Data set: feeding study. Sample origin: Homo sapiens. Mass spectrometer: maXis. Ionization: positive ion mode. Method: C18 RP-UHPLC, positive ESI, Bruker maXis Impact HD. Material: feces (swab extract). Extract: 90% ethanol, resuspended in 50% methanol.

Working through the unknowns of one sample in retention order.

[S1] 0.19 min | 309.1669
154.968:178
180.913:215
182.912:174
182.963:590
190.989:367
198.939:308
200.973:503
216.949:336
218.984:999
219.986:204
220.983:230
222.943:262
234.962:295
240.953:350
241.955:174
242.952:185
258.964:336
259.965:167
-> Best ion formula, uncertain: C12H25N2O7+. A better scan would help confirm this. Much of the strong signal is not assigned to this ion.

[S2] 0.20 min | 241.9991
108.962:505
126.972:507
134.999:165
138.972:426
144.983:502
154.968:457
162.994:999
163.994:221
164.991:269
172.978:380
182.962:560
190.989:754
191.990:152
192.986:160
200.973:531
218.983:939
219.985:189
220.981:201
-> Likely inorganic or metal-containing ion. Estimated probability 0.80.

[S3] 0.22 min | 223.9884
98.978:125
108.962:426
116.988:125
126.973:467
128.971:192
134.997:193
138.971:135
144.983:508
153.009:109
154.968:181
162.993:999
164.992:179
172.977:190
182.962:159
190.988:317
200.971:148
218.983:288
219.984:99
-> Likely inorganic or metal-containing ion. Estimated probability 0.80.
